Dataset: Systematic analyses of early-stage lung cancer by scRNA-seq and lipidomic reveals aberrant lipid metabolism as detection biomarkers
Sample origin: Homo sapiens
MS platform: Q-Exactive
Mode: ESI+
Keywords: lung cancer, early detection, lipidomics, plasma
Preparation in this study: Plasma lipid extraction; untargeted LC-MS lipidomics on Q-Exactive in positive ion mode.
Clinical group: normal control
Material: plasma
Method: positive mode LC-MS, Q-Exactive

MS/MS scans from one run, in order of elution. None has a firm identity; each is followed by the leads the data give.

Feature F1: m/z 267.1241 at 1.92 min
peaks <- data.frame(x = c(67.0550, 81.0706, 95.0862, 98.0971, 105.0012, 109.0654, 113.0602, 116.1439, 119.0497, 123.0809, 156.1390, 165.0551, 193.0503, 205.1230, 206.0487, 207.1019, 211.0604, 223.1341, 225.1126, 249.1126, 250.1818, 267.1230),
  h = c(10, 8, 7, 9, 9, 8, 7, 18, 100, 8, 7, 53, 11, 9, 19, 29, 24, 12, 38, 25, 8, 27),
  ann = c("C5H7+", "C6H9+", "C7H11+", NA, NA, "C7H9O+", "C6H9O2+", NA, "C8H7O+", "C8H11O+", NA, "C9H9O3+", "C10H9O4+ (C4H10O lost)", "C13H17O2+ (CH2O3 lost)", NA, "C12H15O3+ (C2H4O2 lost)", "C10H11O5+ (C4H8 lost)", "C13H19O3+ (CO2 lost)", "C12H17O4+ (C2H2O lost)", "C14H17O4+ (H2O lost)", NA, "C14H19O5+ (precursor)"))
-> C14H19O5+; most likely C14H18O5 as [M+H]+. No structure assigned. (p = 0.77)

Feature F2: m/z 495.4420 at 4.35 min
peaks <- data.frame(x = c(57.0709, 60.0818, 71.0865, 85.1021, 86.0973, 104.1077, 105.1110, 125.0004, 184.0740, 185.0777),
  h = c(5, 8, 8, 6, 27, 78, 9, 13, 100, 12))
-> Low-mass fragments fit 104.1077 C5H14NO+, 86.0973 C5H12N+, 85.1021 C6H13+, 71.0865 C5H11+, 60.0818 C3H10N+, 57.0709 C4H9+. No formula scored well. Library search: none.

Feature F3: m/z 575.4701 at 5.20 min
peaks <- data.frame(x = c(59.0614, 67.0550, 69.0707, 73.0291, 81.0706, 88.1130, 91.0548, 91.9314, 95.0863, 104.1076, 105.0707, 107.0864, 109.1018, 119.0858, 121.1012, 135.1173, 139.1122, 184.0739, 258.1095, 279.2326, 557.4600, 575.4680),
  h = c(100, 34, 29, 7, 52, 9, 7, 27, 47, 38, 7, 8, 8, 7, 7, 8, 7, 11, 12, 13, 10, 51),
  ann = c(NA, "C5H7+", "C5H9+", "C3H5O2+", "C6H9+", NA, "C7H7+", NA, "C7H11+", NA, "C8H9+", "C8H11+", "C8H13+", "C9H11+", "C9H13+", "C10H15+", "C9H15O+", NA, NA, "C18H31O2+", "C36H61O4+ (H2O lost)", "C36H63O5+ (precursor)"))
-> Best ion formula, uncertain: C36H63O5+. This spectrum alone may not be enough to confirm it. (p = 0.60)
